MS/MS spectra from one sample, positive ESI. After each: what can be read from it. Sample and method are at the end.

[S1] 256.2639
{"x": [55.0549, 57.0706, 62.9823, 69.0705, 71.0862, 74.0607, 83.0860, 85.1013, 88.0762, 102.0917, 116.1071, 228.0221, 243.1105, 256.2635], "intensity": [2, 7, 2, 2, 3, 3, 1, 1, 10, 5, 2, 1, 14, 100], "label": ["C4H7+", "C4H9+", "", "C5H9+", "C5H11+", "C3H8NO+", "C6H11+", "C6H13+", "C4H10NO+", "C5H12NO+", "C6H14NO+", "", "", "C16H34NO+ (precursor)"]}
Identity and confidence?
Composition C16H34NO+; not identified further. Estimated probability 1.00. The spectrum may be mixed. It comes off at 635 s. Collision energy 40.

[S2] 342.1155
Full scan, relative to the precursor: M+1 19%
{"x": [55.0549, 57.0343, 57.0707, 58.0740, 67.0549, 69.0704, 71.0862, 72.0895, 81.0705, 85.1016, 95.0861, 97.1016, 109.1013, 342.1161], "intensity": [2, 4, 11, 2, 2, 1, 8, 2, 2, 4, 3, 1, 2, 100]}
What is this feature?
Ranked ion formulas (unconfirmed): C19H20NO3S+ (69% of fragment height); C13H21NNaO8+ (69% of fragment height). Under C19H20NO3S+: main product ions: 109.1013 C8H13+, 97.1016 C7H13+, 95.0861 C7H11+, 85.1016 C6H13+, 81.0705 C6H9+, 71.0862 C5H11+, 69.0704 C5H9+, 67.0549 C5H7+, 57.0707 C4H9+, 57.0343 C3H5O+, 55.0549 C4H7+. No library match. It comes off at 636 s. Collision energy 40.

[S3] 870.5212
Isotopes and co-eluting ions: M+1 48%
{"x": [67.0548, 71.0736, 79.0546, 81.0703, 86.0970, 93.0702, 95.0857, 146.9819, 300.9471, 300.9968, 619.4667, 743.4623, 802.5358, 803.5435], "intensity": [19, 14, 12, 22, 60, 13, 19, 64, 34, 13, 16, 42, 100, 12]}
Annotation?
Small ions: 95.0857 C7H11+, 93.0702 C7H9+, 86.0970 C5H12N+, 81.0703 C6H9+, 79.0546 C6H7+, 67.0548 C5H7+. No confident formula. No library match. It comes off at 634 s. Collision energy 40.

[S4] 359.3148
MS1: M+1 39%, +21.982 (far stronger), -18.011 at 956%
{"x": [57.0706, 71.0862, 81.0703, 83.0862, 85.1017, 95.0859, 97.1017, 109.1014, 267.2689, 313.2052, 327.2241, 331.2144, 341.3052, 344.9763], "intensity": [89, 59, 28, 19, 29, 43, 19, 21, 31, 74, 20, 21, 100, 30], "label": ["C4H9+", "C5H11+", "C6H9+", "C6H11+", "C6H13+", "C7H11+", "C7H13+", "C8H13+", "C18H35O+ (C3H8O3 lost)", "", "", "", "C21H41O3+ (H2O lost)", ""]}
What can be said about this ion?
Probably MG 18:0, C21H42O4, as [M+H]+. Estimated probability 0.83. It comes off at 634 s. Collision energy 40.

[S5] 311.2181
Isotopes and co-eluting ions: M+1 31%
{"x": [55.0551, 57.0707, 67.0549, 69.0704, 73.0476, 81.0706, 83.0862, 95.0861, 97.1015, 121.1014, 142.9387, 225.0448, 300.9576, 311.2195], "intensity": [2, 3, 2, 3, 1, 2, 2, 2, 2, 1, 1, 2, 4, 100], "label": ["C4H7+", "C4H9+", "C5H7+", "C5H9+", "", "C6H9+", "C6H11+", "C7H11+", "C7H13+", "C9H13+", "", "", "", "C16H32NaO4+ (precursor)"]}
Identity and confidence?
Tentative composition C16H32NaO4+. Estimated probability 0.63. It comes off at 635 s. Collision energy 40.

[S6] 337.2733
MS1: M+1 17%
{"x": [55.0550, 57.0343, 64.9781, 67.0549, 69.0705, 81.0704, 83.0861, 93.0703, 95.0859, 109.1014, 305.2330, 306.2768, 323.2430, 337.2737], "intensity": [15, 8, 11, 27, 16, 31, 11, 9, 29, 11, 7, 36, 42, 100], "label": ["C4H7+", "C3H5O+", "", "C5H7+", "C5H9+", "C6H9+", "C6H11+", "C7H9+", "C7H11+", "C8H13+", "", "", "", "C21H37O3+ (precursor)"]}
Identity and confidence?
Composition C21H37O3+; not identified further. Estimated probability 1.00. It comes off at 636 s. Collision energy 40.

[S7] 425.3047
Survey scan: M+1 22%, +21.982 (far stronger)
{"x": [69.0706, 81.0705, 90.9771, 93.0703, 95.0860, 107.0859, 109.1015, 121.1013, 135.1170, 149.1323, 167.0703, 214.0607, 220.9346, 288.9221], "intensity": [21, 69, 59, 22, 45, 22, 30, 20, 17, 17, 100, 21, 30, 48], "label": ["C5H9+", "C6H9+", "", "C7H9+", "C7H11+", "C8H11+", "C8H13+", "C9H13+", "C10H15+", "C11H17+", "C9H11O3+", "", "", ""]}
Which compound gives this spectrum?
Ion C28H41O3+, likely [M+H]+ of C28H40O3; structure open. Estimated probability 0.89. It comes off at 636 s. Collision energy 40.
Structure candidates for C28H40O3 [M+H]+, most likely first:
COC1=CC(=O)C(C)=C(CC=C(C)CCC=C(C)CCC=C(C)CCC=C(C)C)C1=O 0.45
COC1=CC(=O)C(CC=C(C)CCC=C(C)CCC=C(C)CCC=C(C)C)=C(C)C1=O (in silico) 0.03
something else 0.52

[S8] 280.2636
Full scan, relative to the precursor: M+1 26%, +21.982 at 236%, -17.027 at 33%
{"x": [55.0550, 57.0706, 67.0549, 69.0706, 81.0705, 83.0861, 95.0861, 97.1016, 109.1015, 123.1170, 150.0267, 245.2267, 263.2372, 280.2635], "intensity": [18, 8, 15, 20, 24, 17, 25, 12, 16, 10, 10, 22, 33, 100], "label": ["C4H7+", "C4H9+", "C5H7+", "C5H9+", "C6H9+", "C6H11+", "C7H11+", "C7H13+", "C8H13+", "C9H15+", "", "C18H29+ (H2O + NH3 lost)", "C18H31O+ (NH3 lost)", "C18H34NO+ (precursor)"]}
Best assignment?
Composition C18H34NO+; not identified further. Class: Fatty Acyls. Estimated probability 1.00. It comes off at 637 s. Collision energy 40.

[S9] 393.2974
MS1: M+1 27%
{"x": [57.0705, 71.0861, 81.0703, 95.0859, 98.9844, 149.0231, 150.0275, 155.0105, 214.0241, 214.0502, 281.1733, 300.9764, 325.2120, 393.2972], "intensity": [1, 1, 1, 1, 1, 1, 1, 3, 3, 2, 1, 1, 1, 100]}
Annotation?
Ion C22H42NaO4+, likely [M+Na]+ of C22H42O4; structure open. It comes off at 634 s. Collision energy 40.

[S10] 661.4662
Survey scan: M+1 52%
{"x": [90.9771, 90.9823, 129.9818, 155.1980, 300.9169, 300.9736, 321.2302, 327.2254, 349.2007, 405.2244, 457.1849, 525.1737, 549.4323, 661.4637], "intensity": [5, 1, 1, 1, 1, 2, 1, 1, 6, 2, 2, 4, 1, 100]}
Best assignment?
Composition C37H66NaO8+; not identified further. A better scan would help confirm this. It comes off at 635 s. Collision energy 40.

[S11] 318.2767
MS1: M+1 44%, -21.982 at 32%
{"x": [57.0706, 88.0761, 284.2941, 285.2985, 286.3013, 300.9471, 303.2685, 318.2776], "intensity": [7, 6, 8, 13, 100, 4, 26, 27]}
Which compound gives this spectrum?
Composition C19H37NNaO+; not identified further. This ion alone may not settle the call. Much of the strong signal is not assigned to this ion. It comes off at 633 s. Collision energy 40.

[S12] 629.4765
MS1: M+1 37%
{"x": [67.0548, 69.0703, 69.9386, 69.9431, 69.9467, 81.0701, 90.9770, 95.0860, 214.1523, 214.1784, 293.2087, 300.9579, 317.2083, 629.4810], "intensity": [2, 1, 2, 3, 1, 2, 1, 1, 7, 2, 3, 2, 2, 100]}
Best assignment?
Small ions: 95.0860 C7H11+, 81.0701 C6H9+, 69.0703 C5H9+, 67.0548 C5H7+. No confident formula. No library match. It comes off at 634 s. Collision energy 40.

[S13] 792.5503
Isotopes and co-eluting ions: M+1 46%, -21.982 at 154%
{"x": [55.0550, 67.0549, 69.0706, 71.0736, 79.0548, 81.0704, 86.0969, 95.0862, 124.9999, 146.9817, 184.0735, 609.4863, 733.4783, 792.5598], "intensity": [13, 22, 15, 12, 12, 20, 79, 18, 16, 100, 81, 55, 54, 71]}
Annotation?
Precursor loses C3H9N to 733.4783. Small ions: 95.0862 C7H11+, 86.0969 C5H12N+, 81.0704 C6H9+, 79.0548 C6H7+, 69.0706 C5H9+, 67.0549 C5H7+, 55.0550 C4H7+. No confident formula. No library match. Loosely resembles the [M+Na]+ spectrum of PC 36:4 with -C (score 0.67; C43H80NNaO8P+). It comes off at 636 s. Collision energy 40.

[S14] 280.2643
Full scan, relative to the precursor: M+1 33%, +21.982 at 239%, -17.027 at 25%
{"x": [55.0550, 67.0549, 69.0706, 81.0705, 83.0861, 95.0860, 97.1019, 109.1015, 123.1171, 202.0506, 220.0603, 245.2264, 263.2372, 280.2635], "intensity": [20, 22, 32, 38, 20, 37, 16, 22, 10, 11, 12, 30, 42, 100], "label": ["C4H7+", "C5H7+", "C5H9+", "C6H9+", "C6H11+", "C7H11+", "C7H13+", "C8H13+", "C9H15+", "", "", "C18H29+ (H2O + NH3 lost)", "C18H31O+ (NH3 lost)", "C18H34NO+ (precursor)"]}
Annotation?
Composition C18H34NO+; not identified further. Estimated probability 1.00. It comes off at 633 s. Collision energy 40.

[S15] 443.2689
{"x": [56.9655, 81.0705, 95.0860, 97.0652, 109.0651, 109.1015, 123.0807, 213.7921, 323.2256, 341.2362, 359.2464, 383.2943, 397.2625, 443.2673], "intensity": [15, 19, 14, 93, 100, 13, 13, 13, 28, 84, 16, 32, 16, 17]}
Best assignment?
Small ions: 123.0807 C8H11O+, 109.1015 C8H13+, 109.0651 C7H9O+, 97.0652 C6H9O+, 95.0860 C7H11+, 81.0705 C6H9+. Ranked ion formulas (unconfirmed): C23H40ClN2O4+ (86% of fragment height). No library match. The spectrum may be mixed. It comes off at 632 s. Collision energy 40.

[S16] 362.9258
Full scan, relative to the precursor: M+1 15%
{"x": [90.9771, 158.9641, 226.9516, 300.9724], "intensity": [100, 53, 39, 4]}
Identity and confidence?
Reads as inorganic or metal-containing ion. Estimated probability 0.80. It comes off at 635 s. Collision energy 40.

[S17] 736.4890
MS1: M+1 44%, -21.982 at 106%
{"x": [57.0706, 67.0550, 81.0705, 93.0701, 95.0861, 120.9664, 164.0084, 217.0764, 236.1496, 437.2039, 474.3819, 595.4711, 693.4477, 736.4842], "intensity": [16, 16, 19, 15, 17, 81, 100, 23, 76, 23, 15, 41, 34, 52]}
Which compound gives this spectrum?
Precursor loses C2H8NO4P to 595.4711. Small ions: 95.0861 C7H11+, 93.0701 C7H9+, 81.0705 C6H9+, 67.0550 C5H7+, 57.0706 C4H9+. No confident formula. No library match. It comes off at 635 s. Collision energy 40.

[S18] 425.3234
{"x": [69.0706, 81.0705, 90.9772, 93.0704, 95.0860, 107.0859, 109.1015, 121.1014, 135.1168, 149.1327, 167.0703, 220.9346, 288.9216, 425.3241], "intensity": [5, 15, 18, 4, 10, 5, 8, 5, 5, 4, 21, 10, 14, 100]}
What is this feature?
Small ions: 149.1327 C11H17+, 135.1168 C10H15+, 121.1014 C9H13+, 109.1015 C8H13+, 107.0859 C8H11+, 95.0860 C7H11+, 93.0704 C7H9+, 81.0705 C6H9+, 69.0706 C5H9+. No confident formula. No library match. The spectrum may be mixed. It comes off at 637 s. Collision energy 40.

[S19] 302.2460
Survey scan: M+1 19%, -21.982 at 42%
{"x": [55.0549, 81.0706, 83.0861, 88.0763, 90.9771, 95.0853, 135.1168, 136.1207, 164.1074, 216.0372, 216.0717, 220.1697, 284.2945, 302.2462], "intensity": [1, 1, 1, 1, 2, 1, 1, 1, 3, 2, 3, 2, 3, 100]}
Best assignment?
Composition C18H33NNaO+; not identified further. This ion alone may not settle the call. It comes off at 633 s. Collision energy 40.

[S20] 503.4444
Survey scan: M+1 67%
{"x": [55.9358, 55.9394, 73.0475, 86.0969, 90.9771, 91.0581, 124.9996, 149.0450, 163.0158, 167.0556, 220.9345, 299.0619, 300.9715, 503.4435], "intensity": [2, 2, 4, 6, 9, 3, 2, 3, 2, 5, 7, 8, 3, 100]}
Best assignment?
Reads as siloxane background ion. A better scan would help confirm this. Estimated probability 0.93. It comes off at 632 s. Collision energy 40.

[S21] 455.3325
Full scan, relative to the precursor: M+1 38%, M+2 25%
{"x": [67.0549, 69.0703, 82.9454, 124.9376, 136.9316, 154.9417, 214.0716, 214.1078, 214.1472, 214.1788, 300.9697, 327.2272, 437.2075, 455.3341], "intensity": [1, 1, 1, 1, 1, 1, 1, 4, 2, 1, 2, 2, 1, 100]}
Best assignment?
Small ions: 69.0703 C5H9+, 67.0549 C5H7+. No confident formula. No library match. It comes off at 635 s. Collision energy 40.

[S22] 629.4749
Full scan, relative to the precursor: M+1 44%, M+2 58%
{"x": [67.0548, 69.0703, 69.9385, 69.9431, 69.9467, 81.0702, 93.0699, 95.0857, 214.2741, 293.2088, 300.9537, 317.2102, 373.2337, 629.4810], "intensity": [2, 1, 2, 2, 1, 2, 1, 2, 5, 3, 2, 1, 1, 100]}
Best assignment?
Small ions: 95.0857 C7H11+, 93.0699 C7H9+, 81.0702 C6H9+, 69.0703 C5H9+, 67.0548 C5H7+. No confident formula. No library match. It comes off at 635 s. Collision energy 40.

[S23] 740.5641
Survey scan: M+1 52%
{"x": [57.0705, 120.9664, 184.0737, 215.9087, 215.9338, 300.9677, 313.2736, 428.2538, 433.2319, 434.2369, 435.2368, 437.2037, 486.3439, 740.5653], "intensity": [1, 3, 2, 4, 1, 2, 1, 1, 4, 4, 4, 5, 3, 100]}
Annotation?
Small ions: 57.0705 C4H9+. No confident formula. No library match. It comes off at 637 s. Collision energy 40.

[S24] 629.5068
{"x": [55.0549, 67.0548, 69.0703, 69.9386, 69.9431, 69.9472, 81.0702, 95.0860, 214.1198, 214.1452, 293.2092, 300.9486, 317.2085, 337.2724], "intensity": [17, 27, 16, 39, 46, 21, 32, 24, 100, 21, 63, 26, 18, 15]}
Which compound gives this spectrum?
Reads as inorganic or metal-containing ion. A better scan would help confirm this. Estimated probability 0.78. The spectrum may be mixed. It comes off at 635 s. Collision energy 40.

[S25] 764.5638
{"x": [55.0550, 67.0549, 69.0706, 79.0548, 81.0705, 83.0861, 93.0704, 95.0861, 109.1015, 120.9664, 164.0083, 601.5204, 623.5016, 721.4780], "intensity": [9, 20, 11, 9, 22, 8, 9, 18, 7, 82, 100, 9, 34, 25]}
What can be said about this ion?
Small ions: 109.1015 C8H13+, 95.0861 C7H11+, 93.0704 C7H9+, 83.0861 C6H11+, 81.0705 C6H9+, 79.0548 C6H7+, 69.0706 C5H9+, 67.0549 C5H7+, 55.0550 C4H7+. No confident formula. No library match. The spectrum may be mixed. It comes off at 633 s. Collision energy 40.

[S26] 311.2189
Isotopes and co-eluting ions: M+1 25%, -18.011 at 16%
{"x": [55.0550, 57.0706, 69.0705, 70.0737, 71.0861, 81.0704, 83.0861, 84.0891, 93.0701, 95.0860, 97.1016, 276.2766, 294.2871, 311.2189], "intensity": [10, 10, 13, 4, 4, 6, 11, 4, 4, 5, 8, 8, 11, 100], "label": ["C4H7+", "C4H9+", "C5H9+", "", "C5H11+", "C6H9+", "C6H11+", "", "C7H9+", "C7H11+", "C7H13+", "", "", "C16H32NaO4+ (precursor)"]}
What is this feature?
Tentative composition C16H32NaO4+. Estimated probability 0.76. It comes off at 638 s. Collision energy 40.

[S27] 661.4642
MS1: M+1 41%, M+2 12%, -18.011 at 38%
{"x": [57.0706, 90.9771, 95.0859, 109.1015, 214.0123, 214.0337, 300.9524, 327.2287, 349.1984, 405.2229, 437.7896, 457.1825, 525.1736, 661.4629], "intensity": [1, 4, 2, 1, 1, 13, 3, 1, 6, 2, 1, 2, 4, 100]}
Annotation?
Composition C37H66NaO8+; not identified further. A better scan would help confirm this. It comes off at 636 s. Collision energy 40.

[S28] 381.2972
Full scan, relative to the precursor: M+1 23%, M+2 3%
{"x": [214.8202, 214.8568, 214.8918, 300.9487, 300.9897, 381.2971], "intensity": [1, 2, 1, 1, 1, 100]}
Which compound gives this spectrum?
Composition C21H42NaO4+; not identified further. This ion alone may not settle the call. It comes off at 638 s. Collision energy 40.

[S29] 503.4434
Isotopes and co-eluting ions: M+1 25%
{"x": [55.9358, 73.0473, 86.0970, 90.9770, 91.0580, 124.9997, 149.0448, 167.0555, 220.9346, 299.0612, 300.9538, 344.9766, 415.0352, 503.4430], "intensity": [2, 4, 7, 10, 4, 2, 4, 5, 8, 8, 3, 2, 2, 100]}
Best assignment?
Small ions: 86.0970 C5H12N+. No confident formula. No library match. It comes off at 634 s. Collision energy 40.

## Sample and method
Source: Triticum aestivum
Acquired on: Thermo Q Exactive HF-X Orbitrap
Run details: material: grain; strain: Zhengmai 7698; extract: 80% methanol; method: positive polarity, C18; chromatography: Reversed phase; Thermo Hypersil GOLD C18 (100 x 2.1mm, 1.9um); cultivar: ZM7698
Project: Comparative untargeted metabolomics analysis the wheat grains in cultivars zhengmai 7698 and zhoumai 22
